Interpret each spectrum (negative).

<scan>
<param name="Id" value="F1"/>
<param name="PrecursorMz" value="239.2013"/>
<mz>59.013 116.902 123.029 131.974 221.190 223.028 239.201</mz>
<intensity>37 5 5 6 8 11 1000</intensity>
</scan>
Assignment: The ion is C15H27O2-. Energy setting: 27.5.

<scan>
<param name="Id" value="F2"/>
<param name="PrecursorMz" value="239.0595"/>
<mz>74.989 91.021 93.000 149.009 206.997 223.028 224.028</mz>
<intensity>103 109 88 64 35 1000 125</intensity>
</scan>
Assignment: Formula candidates: C8H15O6S- (36% of fragment height). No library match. Energy setting: 27.5.

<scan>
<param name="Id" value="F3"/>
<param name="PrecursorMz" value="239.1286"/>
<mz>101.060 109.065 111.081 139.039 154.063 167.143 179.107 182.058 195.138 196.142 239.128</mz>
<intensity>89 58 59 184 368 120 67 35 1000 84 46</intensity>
<annotation>"" "" "" "" "" "C11H19O-" "" "" "C12H19O2-" "" "C13H19O4- (precursor)"</annotation>
</scan>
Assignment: Tentative composition C13H19O4-. This spectrum alone may not be enough to confirm it. Energy setting: 27.5.

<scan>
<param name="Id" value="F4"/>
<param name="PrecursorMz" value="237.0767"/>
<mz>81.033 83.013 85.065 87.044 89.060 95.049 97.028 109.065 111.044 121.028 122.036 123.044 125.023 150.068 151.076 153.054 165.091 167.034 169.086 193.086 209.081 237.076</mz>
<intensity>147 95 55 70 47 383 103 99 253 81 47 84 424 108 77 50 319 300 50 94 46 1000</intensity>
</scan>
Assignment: The ion is C12H13O5-. Energy setting: 27.5.

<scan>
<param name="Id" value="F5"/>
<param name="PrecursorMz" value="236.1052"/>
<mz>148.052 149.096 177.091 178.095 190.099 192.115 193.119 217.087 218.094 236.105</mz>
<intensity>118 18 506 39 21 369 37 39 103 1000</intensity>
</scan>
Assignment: Precursor loses H2O to 218.094, CO2 to 192.115. No formula scored well. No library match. Energy setting: 27.5.

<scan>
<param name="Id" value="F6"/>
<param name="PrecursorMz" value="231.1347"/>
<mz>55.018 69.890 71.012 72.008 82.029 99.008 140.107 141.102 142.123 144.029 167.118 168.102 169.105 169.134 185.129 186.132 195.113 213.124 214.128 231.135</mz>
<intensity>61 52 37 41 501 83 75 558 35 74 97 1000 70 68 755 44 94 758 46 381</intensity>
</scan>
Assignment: Precursor loses H2O to 213.124, CH2O2 to 185.129. No formula scored well. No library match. Energy setting: 27.5.

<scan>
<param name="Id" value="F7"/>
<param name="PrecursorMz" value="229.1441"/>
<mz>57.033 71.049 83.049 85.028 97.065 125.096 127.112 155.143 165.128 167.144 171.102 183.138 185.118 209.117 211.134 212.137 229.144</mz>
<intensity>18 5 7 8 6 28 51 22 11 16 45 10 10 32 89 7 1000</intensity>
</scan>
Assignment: Precursor loses H2O to 211.134, CH2O2 to 183.138, CH2O2 + H2O to 165.128, C2H2O3 to 155.143. No formula scored well. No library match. Energy setting: 27.5.

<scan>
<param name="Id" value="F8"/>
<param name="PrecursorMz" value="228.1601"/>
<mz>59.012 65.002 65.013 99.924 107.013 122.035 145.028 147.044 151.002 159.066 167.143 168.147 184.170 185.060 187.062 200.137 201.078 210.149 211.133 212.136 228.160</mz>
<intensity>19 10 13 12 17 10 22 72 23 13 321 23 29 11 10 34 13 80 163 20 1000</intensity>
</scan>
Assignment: Precursor loses NH3 to 211.133, H2O to 210.149. No formula scored well. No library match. Energy setting: 27.5.

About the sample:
Source given for the study: Indigofera bungeana
Mass spectrometer: Q Exactive
Data set: Reference metabolome of Indigofera bungeana, several tissues, redundant spectra removed
